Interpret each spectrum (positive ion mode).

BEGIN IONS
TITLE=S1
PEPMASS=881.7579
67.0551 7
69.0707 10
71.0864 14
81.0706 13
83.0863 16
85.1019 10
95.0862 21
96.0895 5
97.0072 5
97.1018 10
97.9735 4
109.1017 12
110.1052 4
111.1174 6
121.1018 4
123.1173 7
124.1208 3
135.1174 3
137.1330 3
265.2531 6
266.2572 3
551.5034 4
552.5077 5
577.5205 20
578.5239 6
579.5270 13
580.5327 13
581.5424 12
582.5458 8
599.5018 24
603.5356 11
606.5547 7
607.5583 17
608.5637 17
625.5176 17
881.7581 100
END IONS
Likely formula C55H102O6 ([M+Na]+, ion C55H102NaO6+). Observed at 1353 s. CE 27.5.
Peaks:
67.0551 C5H7+
69.0707 C5H9+
71.0864 C5H11+
81.0706 C6H9+
83.0863 C6H11+
85.1019 C6H13+
95.0862 C7H11+
97.1018 C7H13+
109.1017 C8H13+
111.1174 C8H15+
121.1018 C9H13+
123.1173 C9H15+
135.1174 C10H15+
137.1330 C10H17+
265.2531 C18H33O+
551.5034 C33H68NaO4+
599.5018 C37H68NaO4+
625.5176 C39H70NaO4+
881.7581 C55H102NaO6+ (precursor)

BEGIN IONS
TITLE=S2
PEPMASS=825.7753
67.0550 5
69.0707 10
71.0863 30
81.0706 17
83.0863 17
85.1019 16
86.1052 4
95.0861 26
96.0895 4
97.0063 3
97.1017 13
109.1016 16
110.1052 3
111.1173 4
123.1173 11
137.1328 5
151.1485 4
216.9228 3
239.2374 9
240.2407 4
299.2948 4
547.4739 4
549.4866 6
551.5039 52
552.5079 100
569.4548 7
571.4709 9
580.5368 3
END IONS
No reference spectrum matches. No formula scored well. Low-mass fragments fit 123.1173 C9H15+, 109.1016 C8H13+, 97.1017 C7H13+, 95.0861 C7H11+, 85.1019 C6H13+, 83.0863 C6H11+, 81.0706 C6H9+, 71.0863 C5H11+, 69.0707 C5H9+, 67.0550 C5H7+. Observed at 1361 s. CE 27.5.

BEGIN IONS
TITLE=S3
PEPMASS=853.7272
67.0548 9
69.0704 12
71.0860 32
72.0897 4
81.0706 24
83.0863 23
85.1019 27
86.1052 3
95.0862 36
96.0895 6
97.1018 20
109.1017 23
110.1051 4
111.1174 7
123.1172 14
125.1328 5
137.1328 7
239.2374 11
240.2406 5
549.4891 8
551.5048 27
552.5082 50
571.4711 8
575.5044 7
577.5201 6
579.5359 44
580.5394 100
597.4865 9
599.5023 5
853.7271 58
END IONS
Composition C53H98NaO6+; not identified further. This scan alone may not settle the call. The spectrum may be mixed. Observed at 1368 s. CE 27.5.
Peaks:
67.0548 C5H7+
69.0704 C5H9+
71.0860 C5H11+
81.0706 C6H9+
83.0863 C6H11+
85.1019 C6H13+
95.0862 C7H11+
97.1018 C7H13+
109.1017 C8H13+
111.1174 C8H15+
123.1172 C9H15+
125.1328 C9H17+
137.1328 C10H17+
239.2374 C16H31O+
571.4711 C35H64NaO4+
597.4865 C37H66NaO4+
599.5023 C37H68NaO4+
853.7271 C53H98NaO6+ (precursor)

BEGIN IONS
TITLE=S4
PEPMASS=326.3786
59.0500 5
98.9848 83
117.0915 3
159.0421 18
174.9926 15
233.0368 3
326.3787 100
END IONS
Best ion formula, uncertain: C22H48N+. Much of the strong signal is not assigned to this ion. Observed at 1368 s. CE 27.5.

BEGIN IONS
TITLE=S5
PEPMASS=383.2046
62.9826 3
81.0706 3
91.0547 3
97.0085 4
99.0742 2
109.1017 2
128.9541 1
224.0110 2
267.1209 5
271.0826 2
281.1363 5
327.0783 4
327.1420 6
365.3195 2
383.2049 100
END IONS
Tentatively Tributyl citrate, CCCCOC(=O)CC(O)(CC(=O)OCCCC)C(=O)OCCCC (C18H32O7, [M+Na]+). Observed at 1365 s. CE 27.5.
Structure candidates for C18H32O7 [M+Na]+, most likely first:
Tributyl citrate, CCCCOC(=O)CC(O)(CC(=O)OCCCC)C(=O)OCCCC (0.66)
not listed (0.34)
Peaks:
81.0706 C6H9+
91.0547 C7H7+
109.1017 C8H13+
267.1209 C12H20NaO5+
281.1363 C13H22NaO5+
327.1420 C14H24NaO7+ (loss of C4H8)
383.2049 C18H32NaO7+ (precursor)

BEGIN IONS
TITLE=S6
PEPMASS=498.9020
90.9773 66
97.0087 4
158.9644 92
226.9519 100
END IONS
Probably not a sample metabolite as such: salt cluster ion, C7H3O10F6Na6+. Observed at 1359 s. CE 27.5.

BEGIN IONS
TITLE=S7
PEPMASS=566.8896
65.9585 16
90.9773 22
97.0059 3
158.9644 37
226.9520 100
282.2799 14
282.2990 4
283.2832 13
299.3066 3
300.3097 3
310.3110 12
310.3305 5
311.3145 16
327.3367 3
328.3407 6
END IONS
Probably not a sample metabolite as such: salt cluster ion, C8O8F12Na5+. Observed at 1365 s. CE 27.5.

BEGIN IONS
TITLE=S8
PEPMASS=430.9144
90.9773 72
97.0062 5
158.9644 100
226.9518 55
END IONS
Probably not a sample metabolite as such: salt cluster ion, C6H6O12Na7+. Observed at 1358 s. CE 27.5.

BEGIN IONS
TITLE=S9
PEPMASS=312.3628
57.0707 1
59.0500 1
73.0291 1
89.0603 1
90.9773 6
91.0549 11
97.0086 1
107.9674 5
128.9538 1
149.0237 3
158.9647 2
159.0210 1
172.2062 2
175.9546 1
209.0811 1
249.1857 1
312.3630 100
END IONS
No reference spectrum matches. No formula scored well. Low-mass fragments fit 172.2062 C11H26N+, 91.0549 C7H7+, 89.0603 C4H9O2+, 73.0291 C3H5O2+, 59.0500 C3H7O+, 57.0707 C4H9+. Observed at 1364 s. CE 27.5.

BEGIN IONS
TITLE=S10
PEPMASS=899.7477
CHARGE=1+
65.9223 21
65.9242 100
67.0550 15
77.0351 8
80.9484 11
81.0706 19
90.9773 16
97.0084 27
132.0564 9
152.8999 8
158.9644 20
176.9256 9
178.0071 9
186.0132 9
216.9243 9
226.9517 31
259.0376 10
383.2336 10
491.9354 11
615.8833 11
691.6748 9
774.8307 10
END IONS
Composition C55H104KO6+; not identified further. Another ion of the same compound would help confirm this. Much of the strong signal is not assigned to this ion. Observed at 1364 s. CE 27.5.

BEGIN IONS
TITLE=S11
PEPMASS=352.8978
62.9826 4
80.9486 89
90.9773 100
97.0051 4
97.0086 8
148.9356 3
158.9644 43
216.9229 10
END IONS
Reads as inorganic or metal-containing ion. Observed at 1358 s. CE 27.5.

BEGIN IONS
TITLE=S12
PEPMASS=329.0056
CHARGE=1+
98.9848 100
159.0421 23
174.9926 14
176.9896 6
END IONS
Best ion formula, uncertain: C9H19Cl3O4P+. The selected precursor is its M+2 isotope peak. Observed at 1363 s. CE 27.5.

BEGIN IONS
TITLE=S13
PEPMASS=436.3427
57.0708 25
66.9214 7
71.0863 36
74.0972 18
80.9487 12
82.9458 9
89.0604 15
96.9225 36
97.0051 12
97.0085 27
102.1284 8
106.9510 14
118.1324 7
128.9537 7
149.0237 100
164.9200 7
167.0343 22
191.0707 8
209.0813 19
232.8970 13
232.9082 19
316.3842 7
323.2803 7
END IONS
Likely formula C26H42O4 ([M+NH4]+, ion C26H46NO4+). Observed at 1357 s. CE 27.5.
Structure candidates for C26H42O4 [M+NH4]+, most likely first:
Diisononyl phthalate, CC(C)CCCCCCOC(=O)c1ccccc1C(=O)OCCCCCCC(C)C (0.26)
3-O-pentadecyl 1-O-propyl benzene-1,3-dicarboxylate, CCCCCCCCCCCCCCCOC(=O)c1cccc(C(=O)OCCC)c1 (0.06)
Dinonyl phthalate, CCCCCCCCCOC(=O)c1ccccc1C(=O)OCCCCCCCCC (0.04)
bis(2-ethylheptyl) benzene-1,2-dicarboxylate, CCCCCC(CC)COC(=O)c1ccccc1C(=O)OCC(CC)CCCCC (0.04)
not listed (0.60)
Peaks:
57.0708 C4H9+
71.0863 C5H11+
149.0237 C8H5O3+
167.0343 C8H7O4+
191.0707 C11H11O3+
209.0813 C11H13O4+

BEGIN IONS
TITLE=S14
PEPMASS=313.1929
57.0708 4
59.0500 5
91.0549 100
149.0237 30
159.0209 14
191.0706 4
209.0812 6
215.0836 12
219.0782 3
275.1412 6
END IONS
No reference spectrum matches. Formula candidates: C17H30O3P+, score 0.37. Low-mass fragments fit 91.0549 C7H7+. The spectrum may be mixed. Observed at 1368 s. CE 27.5.

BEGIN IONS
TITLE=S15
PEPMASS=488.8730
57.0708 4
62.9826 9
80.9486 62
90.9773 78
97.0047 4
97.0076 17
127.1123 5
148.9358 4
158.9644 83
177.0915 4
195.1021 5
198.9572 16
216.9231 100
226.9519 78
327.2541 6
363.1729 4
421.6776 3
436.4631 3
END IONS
Reads as inorganic or metal-containing ion. Observed at 1354 s. CE 27.5.

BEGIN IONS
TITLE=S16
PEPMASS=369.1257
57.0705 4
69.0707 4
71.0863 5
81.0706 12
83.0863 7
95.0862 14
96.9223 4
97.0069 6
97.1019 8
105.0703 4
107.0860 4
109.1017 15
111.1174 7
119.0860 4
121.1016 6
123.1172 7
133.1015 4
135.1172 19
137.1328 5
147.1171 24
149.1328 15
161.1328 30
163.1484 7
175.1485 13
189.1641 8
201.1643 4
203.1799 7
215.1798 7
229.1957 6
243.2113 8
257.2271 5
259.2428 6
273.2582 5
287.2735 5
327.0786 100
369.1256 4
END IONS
Tentatively 2-Isopropylphenyl diphenyl phosphate, CC(C)c1ccccc1OP(=O)(Oc1ccccc1)Oc1ccccc1 or a related isomer (C21H21O4P, [M+H]+). This scan alone may not settle the call. The spectrum may be mixed. Observed at 1362 s. CE 27.5.
Structure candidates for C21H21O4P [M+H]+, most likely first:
2-Isopropylphenyl diphenyl phosphate, CC(C)c1ccccc1OP(=O)(Oc1ccccc1)Oc1ccccc1 (0.28)
diphenyl (4-propan-2-ylphenyl) phosphate, CC(C)c1ccc(OP(=O)(Oc2ccccc2)Oc2ccccc2)cc1 (0.05)
not listed (0.67)
Peaks:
57.0705 C4H9+
69.0707 C5H9+
71.0863 C5H11+
81.0706 C6H9+
83.0863 C6H11+
95.0862 C7H11+
97.1019 C7H13+
109.1017 C8H13+
111.1174 C8H15+
121.1016 C9H13+
123.1172 C9H15+
133.1015 C10H13+
135.1172 C10H15+
147.1171 C11H15+
149.1328 C11H17+
161.1328 C12H17+
327.0786 C18H16O4P+ (loss of C3H6)
369.1256 C21H22O4P+ (precursor)

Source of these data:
Organism: Homo sapiens
Acquired on: Thermo Q Exactive Orbitrap
Preparation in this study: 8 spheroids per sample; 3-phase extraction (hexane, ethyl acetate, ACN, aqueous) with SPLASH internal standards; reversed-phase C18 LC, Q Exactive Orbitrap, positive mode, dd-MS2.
Sample: method: hexane phase; reversed phase C18; positive mode; treatment: adipogenic differentiation cocktail; time: day 12; material: Adipocyte spheroids; strain: TERT-hWA; extract: hexane phase
Dataset: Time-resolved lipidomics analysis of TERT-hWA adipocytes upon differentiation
